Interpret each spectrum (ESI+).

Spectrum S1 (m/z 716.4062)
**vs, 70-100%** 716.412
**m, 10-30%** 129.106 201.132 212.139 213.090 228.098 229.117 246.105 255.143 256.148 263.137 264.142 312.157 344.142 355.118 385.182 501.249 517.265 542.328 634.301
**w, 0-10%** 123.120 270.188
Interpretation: Ion C32H55N9NaO8+, likely [M+Na]+ of C32H55N9O8; structure open. Another ion of the same compound would help confirm this. Retention 3.8 min.

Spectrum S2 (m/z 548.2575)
**vs, 70-100%** 136.078 [C8H10NO+] 281.150 [C14H21N2O4+] 302.135
**s, 30-70%** 102.058 118.088 [C5H12NO2+] 120.082 [C8H10N+] 145.099 [C6H13N2O2+] 173.092 [C7H13N2O3+] 215.137 415.217 [C17H35O11+]
**m, 10-30%** 129.067 [C5H9N2O2+] 137.081 159.096 171.118 [C13H15+] 188.110 244.094 [C9H14N3O5+] 245.187 [C12H25N2O3+] 282.154 284.156 [C8H22N5O6+] 487.233 546.310 548.255 [C22H38N5O11+ (precursor)]
Interpretation: Tentative composition C22H38N5O11+. The call may need more than this one scan. Retention 3.4 min.

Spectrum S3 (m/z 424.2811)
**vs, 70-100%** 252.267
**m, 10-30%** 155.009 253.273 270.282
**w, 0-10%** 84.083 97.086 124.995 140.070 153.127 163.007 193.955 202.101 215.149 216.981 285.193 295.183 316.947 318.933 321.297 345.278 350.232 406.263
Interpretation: Tentative composition C20H43NO6P+. This scan alone may not settle the call. Retention 6.6 min.

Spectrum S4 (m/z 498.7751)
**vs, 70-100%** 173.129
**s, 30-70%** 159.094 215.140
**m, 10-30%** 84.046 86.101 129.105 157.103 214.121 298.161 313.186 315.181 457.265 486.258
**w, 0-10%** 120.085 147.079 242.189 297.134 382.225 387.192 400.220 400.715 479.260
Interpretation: Fragments with one fitting formula: 84.046 C4H6NO+. No confident formula. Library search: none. Retention 3.6 min.

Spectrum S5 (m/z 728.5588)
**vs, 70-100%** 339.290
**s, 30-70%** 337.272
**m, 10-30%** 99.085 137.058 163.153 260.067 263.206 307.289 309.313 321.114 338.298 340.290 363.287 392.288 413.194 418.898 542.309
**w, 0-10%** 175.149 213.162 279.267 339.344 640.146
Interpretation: Likely the lipid PE O-36:3 (C41H78NO7P, [M+H]+). Retention 6.4 min.

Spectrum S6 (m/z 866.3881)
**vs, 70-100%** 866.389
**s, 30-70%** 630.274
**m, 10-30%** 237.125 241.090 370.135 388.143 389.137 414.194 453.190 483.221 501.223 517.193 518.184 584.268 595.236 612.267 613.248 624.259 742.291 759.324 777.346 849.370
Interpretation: Mass differences fit NH3 to 849.370. No confident formula. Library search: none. Retention 3.2 min.

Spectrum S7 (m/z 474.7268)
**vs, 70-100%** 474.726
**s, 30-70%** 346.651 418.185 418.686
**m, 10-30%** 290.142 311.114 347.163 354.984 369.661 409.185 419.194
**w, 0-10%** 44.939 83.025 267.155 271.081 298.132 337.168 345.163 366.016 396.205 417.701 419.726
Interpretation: Fragments with one fitting formula: 83.025 C3H3N2O+. No confident formula. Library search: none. Retention 4.7 min.

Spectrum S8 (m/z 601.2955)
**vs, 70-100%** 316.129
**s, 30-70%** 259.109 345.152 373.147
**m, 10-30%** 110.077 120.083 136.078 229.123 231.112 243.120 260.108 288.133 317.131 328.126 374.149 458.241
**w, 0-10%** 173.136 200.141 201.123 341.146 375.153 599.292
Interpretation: No confident formula. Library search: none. Retention 4.1 min.

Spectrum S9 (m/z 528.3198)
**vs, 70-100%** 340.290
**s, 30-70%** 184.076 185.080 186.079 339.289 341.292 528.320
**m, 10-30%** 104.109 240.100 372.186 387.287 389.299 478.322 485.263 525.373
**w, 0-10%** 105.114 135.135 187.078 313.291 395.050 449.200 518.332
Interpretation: Fragments with one fitting formula: 105.114 C3H13N4+, 104.109 C5H14NO+. No confident formula. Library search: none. Retention 6.8 min.

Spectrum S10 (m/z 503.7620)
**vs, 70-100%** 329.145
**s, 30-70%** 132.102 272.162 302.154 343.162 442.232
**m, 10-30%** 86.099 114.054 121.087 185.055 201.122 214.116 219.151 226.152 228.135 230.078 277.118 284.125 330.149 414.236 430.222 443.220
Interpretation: Fragments with one fitting formula: 121.087 C5H13O3+. No confident formula. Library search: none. Retention 4.1 min.

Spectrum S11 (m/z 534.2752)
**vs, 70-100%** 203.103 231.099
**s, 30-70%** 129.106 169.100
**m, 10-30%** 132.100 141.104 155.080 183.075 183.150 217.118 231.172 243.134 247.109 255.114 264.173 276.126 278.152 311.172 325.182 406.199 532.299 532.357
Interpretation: Fragments with one fitting formula: 141.104 C7H13N2O+. No confident formula. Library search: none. Retention 3.0 min.

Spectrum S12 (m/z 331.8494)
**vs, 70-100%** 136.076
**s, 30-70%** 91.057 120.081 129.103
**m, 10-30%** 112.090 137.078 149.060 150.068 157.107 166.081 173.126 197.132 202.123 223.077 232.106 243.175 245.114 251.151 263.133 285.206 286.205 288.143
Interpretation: No confident formula. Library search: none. Retention 3.2 min.

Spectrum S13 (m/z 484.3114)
**vs, 70-100%** 129.104 [C6H13N2O+]
**s, 30-70%** 240.135 [C11H18N3O3+]
**m, 10-30%** 86.100 110.074 136.077 [C8H10NO+] 201.123 222.122 [C6H16N5O4+] 335.205
**w, 0-10%** 84.084 120.085 121.082 130.106 152.145 [C10H18N+] 159.092 [C10H11N2+] 169.139 188.074 223.121 [C10H15N4O2+] 227.102 [C5H15N4O6+] 245.181 310.181 [C20H24NO2+] 336.211 [C21H26N3O+] 353.231
Interpretation: Tentative composition C23H42N5O6+. Retention 3.5 min.

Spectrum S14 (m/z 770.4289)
**vs, 70-100%** 326.166 388.095 501.181
**s, 30-70%** 473.188 542.316 572.214
**m, 10-30%** 115.087 [C5H11N2O+] 136.078 [C8H10NO+] 201.122 227.105 229.118 231.065 231.098 [C9H15N2O5+] 278.121 298.172 [C9H24N5O6+] 327.178 425.238 455.221 506.224 554.274 653.345 [C31H49N4O11+] 768.369
Interpretation: Ion C35H60N7O12+, likely [M+H]+ of C35H59N7O12; structure open. This scan alone may not settle the call. Retention 3.8 min.

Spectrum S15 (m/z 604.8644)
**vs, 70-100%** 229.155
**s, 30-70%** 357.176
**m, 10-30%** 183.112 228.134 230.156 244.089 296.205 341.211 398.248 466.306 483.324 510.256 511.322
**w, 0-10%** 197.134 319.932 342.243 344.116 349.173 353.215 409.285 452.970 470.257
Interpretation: No confident formula. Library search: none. Retention 5.2 min.

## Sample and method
Organism or sample type: Homo sapiens
MS platform: maXis
Extract: ethyl acetate and methanol
Clinical group: cystic fibrosis
Material: sputum
Method: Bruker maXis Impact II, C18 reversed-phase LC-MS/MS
Dataset: Longitudinal CF Sputum Samples
Repository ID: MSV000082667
